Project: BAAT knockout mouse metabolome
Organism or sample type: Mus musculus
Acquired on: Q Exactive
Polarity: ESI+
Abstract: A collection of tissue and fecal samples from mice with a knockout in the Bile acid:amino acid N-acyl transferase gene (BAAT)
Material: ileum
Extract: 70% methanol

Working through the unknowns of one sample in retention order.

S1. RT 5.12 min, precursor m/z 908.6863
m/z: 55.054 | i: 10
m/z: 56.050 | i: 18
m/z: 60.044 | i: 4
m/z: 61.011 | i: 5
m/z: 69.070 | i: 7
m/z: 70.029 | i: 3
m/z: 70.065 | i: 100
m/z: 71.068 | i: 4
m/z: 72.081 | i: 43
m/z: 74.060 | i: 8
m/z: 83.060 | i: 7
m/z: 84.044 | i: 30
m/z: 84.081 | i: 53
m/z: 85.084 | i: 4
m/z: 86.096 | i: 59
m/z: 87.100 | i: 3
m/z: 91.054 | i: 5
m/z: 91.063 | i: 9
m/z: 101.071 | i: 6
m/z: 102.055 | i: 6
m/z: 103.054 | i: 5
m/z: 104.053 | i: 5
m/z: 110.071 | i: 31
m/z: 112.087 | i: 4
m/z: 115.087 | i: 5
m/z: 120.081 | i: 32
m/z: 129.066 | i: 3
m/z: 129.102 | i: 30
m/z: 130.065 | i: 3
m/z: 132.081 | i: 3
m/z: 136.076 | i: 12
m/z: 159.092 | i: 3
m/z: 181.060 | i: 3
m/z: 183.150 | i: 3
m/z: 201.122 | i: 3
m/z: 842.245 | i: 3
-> Low-mass fragments fit 136.076 C8H10NO+, 129.102 C6H13N2O+, 120.081 C8H10N+, 115.087 C5H11N2O+, 110.071 C5H8N3+, 103.054 C8H7+, 102.055 C4H8NO2+, 101.071 C4H9N2O+, 86.096 C5H12N+, 84.081 C5H10N+, 84.044 C4H6NO+, 83.060 C4H7N2+, 74.060 C3H8NO+, 72.081 C4H10N+, 70.065 C4H8N+, 69.070 C5H9+, 56.050 C3H6N+, 55.054 C4H7+.

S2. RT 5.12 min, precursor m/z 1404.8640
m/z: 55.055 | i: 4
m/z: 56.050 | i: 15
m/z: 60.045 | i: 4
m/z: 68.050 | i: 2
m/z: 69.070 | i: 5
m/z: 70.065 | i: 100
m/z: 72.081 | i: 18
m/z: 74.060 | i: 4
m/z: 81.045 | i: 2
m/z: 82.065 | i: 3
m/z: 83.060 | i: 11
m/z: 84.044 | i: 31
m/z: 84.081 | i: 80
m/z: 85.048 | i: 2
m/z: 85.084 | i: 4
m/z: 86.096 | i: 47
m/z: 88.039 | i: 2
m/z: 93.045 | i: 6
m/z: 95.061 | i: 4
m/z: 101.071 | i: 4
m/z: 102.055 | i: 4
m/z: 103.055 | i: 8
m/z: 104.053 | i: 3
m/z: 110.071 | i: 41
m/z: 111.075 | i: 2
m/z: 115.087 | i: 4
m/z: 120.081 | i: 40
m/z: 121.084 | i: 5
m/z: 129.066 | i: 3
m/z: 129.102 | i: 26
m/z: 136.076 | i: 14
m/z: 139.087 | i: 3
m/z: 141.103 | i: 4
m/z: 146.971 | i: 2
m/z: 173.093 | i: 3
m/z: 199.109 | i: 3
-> Low-mass fragments fit 136.076 C8H10NO+, 129.102 C6H13N2O+, 120.081 C8H10N+, 110.071 C5H8N3+, 103.055 C8H7+, 93.045 C5H5N2+, 86.096 C5H12N+, 84.081 C5H10N+, 84.044 C4H6NO+, 83.060 C4H7N2+, 72.081 C4H10N+, 70.065 C4H8N+, 69.070 C5H9+, 56.050 C3H6N+.

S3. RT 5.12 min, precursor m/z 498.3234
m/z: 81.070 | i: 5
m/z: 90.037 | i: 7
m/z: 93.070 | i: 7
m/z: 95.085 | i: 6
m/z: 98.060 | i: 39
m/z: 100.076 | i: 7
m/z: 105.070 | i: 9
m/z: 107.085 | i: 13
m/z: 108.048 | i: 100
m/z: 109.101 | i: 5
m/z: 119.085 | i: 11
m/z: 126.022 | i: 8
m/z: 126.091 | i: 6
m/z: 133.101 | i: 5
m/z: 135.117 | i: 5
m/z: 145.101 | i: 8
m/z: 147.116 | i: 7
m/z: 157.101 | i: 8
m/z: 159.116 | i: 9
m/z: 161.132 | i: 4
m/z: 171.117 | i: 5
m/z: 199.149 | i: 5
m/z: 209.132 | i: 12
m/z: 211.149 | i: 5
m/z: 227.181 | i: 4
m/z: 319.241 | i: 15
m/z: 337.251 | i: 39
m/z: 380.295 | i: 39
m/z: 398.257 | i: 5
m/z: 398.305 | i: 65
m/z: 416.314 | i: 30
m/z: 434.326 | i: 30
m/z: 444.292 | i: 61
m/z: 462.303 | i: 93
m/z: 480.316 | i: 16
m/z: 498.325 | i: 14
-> [M+H]+ of C27H47NO5S; best candidate, uncertain: CC(CCC(=O)NCCS(C)=O)C1CCC2C3C(O)CC4CC(O)CCC4(C)C3CC(O)C12C.
Structure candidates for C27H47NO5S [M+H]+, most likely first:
  CC(CCC(=O)NCCS(C)=O)C1CCC2C3C(O)CC4CC(O)CCC4(C)C3CC(O)C12C, p=0.57
  other, p=0.43
Peak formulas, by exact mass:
  81.070 = C6H9+
  90.037 = C3H8NS+
  93.070 = C7H9+
  95.085 = C7H11+
  98.060 = C5H8NO+
  100.076 = C5H10NO+
  105.070 = C8H9+
  107.085 = C8H11+
  108.048 = C3H10NOS+
  109.101 = C8H13+
  119.085 = C9H11+
  126.022 = C2H8NO3S+
  126.091 = C7H12NO+
  133.101 = C10H13+
  135.117 = C10H15+
  145.101 = C11H13+
  147.116 = C11H15+
  157.101 = C12H13+
  159.116 = C12H15+
  161.132 = C12H17+
  171.117 = C13H15+
  199.149 = C15H19+
  209.132 = C16H17+
  211.149 = C16H19+
  337.251 = C24H33O+ loss of C3H15NO4S
  380.295 = C26H38NO+ loss of CH10O4S
  398.305 = C26H40NO2+ loss of CH8O3S
  416.314 = C26H42NO3+ loss of CH6O2S
  434.326 = C26H44NO4+ loss of CH4OS
  444.292 = C27H42NO2S+ loss of 3 H2O
  462.303 = C27H44NO3S+ loss of 2 H2O
  498.325 = C27H48NO5S+ precursor

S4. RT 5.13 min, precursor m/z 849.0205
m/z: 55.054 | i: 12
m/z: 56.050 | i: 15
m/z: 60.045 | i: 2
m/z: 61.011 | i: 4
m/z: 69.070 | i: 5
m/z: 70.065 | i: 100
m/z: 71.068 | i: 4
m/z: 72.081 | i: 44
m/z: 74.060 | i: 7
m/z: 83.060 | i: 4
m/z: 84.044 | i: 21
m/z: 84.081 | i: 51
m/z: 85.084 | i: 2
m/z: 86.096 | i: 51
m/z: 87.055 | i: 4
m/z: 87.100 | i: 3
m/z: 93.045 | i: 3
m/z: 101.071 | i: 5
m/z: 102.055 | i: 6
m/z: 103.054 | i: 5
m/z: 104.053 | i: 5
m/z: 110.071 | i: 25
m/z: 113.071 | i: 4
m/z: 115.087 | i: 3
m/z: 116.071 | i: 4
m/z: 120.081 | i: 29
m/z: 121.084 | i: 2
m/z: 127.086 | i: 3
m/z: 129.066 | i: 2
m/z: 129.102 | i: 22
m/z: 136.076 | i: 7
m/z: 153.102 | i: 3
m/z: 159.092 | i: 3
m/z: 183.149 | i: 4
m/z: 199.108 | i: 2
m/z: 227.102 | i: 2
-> Low-mass fragments fit 136.076 C8H10NO+, 129.102 C6H13N2O+, 120.081 C8H10N+, 110.071 C5H8N3+, 102.055 C4H8NO2+, 101.071 C4H9N2O+, 86.096 C5H12N+, 84.081 C5H10N+, 84.044 C4H6NO+, 74.060 C3H8NO+, 72.081 C4H10N+, 70.065 C4H8N+, 69.070 C5H9+, 56.050 C3H6N+, 55.054 C4H7+.

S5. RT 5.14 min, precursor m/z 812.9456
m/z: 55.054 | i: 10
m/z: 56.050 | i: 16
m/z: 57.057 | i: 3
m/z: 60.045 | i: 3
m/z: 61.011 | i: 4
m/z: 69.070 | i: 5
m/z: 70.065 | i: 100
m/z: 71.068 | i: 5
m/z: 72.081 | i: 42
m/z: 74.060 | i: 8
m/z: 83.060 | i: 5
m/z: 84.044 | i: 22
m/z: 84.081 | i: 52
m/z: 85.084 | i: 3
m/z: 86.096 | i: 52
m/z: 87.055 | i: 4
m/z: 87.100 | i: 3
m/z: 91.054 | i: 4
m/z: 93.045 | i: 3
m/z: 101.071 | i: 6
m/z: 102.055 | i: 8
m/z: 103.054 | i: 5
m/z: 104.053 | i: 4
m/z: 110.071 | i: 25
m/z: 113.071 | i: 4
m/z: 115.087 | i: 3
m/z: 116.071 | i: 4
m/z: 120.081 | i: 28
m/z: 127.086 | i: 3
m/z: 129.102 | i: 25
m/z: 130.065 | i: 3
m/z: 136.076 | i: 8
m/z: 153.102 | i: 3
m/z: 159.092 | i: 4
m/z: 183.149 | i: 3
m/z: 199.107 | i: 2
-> Low-mass fragments fit 136.076 C8H10NO+, 129.102 C6H13N2O+, 120.081 C8H10N+, 110.071 C5H8N3+, 102.055 C4H8NO2+, 101.071 C4H9N2O+, 86.096 C5H12N+, 84.081 C5H10N+, 84.044 C4H6NO+, 74.060 C3H8NO+, 72.081 C4H10N+, 70.065 C4H8N+, 69.070 C5H9+, 56.050 C3H6N+, 55.054 C4H7+.

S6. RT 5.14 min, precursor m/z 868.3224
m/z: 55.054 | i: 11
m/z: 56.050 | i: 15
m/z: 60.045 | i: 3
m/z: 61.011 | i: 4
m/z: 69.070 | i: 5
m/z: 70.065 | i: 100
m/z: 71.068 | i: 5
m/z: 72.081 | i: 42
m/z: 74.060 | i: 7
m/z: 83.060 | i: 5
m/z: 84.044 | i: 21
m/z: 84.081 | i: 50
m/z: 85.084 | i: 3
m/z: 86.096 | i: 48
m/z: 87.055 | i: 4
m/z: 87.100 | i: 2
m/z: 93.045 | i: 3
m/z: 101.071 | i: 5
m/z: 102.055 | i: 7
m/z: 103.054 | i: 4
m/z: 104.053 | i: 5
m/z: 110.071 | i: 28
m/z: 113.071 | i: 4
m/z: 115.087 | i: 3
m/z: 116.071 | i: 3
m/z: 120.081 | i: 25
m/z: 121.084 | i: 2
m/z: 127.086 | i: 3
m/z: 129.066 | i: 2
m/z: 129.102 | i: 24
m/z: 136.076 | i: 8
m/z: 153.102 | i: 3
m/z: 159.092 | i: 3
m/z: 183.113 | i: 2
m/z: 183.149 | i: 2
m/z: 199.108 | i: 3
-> Low-mass fragments fit 136.076 C8H10NO+, 129.102 C6H13N2O+, 120.081 C8H10N+, 110.071 C5H8N3+, 102.055 C4H8NO2+, 86.096 C5H12N+, 84.081 C5H10N+, 84.044 C4H6NO+, 74.060 C3H8NO+, 72.081 C4H10N+, 70.065 C4H8N+, 56.050 C3H6N+, 55.054 C4H7+.

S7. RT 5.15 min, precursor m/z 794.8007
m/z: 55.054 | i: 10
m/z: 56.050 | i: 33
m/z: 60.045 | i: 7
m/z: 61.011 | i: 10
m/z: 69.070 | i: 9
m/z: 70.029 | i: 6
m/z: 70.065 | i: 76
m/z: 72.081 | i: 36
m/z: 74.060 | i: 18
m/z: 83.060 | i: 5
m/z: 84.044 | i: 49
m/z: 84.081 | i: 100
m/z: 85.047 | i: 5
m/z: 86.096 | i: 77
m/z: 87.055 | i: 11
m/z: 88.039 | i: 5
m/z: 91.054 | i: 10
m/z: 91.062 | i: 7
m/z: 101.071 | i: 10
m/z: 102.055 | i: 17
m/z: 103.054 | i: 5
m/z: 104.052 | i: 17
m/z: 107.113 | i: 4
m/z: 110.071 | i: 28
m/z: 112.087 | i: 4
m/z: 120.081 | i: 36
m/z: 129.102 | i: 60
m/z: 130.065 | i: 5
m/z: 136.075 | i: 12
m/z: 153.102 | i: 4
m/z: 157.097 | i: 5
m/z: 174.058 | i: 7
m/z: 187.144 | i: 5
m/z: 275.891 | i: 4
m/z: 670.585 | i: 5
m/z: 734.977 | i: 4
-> Low-mass fragments fit 136.075 C8H10NO+, 129.102 C6H13N2O+, 120.081 C8H10N+, 110.071 C5H8N3+, 103.054 C8H7+, 102.055 C4H8NO2+, 101.071 C4H9N2O+, 91.054 C7H7+, 87.055 C3H7N2O+, 86.096 C5H12N+, 84.081 C5H10N+, 84.044 C4H6NO+, 83.060 C4H7N2+, 74.060 C3H8NO+, 72.081 C4H10N+, 70.065 C4H8N+, 70.029 C3H4NO+, 69.070 C5H9+, 60.045 C2H6NO+, 56.050 C3H6N+, 55.054 C4H7+.

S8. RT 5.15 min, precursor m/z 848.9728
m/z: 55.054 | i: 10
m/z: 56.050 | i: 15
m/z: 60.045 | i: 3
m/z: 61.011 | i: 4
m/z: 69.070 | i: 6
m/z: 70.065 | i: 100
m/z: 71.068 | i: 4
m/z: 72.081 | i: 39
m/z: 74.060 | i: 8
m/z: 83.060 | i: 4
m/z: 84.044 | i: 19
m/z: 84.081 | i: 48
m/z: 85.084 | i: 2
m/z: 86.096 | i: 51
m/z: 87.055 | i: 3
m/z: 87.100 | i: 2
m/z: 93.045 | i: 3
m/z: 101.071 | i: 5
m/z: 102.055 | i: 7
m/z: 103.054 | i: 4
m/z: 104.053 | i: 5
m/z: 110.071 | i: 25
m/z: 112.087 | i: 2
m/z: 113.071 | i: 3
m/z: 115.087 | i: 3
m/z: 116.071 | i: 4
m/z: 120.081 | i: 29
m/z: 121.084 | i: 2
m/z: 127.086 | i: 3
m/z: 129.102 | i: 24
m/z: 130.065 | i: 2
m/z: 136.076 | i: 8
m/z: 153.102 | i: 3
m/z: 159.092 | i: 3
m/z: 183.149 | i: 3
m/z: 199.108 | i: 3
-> Low-mass fragments fit 136.076 C8H10NO+, 129.102 C6H13N2O+, 120.081 C8H10N+, 110.071 C5H8N3+, 102.055 C4H8NO2+, 86.096 C5H12N+, 84.081 C5H10N+, 84.044 C4H6NO+, 74.060 C3H8NO+, 72.081 C4H10N+, 70.065 C4H8N+, 69.070 C5H9+, 56.050 C3H6N+, 55.054 C4H7+.
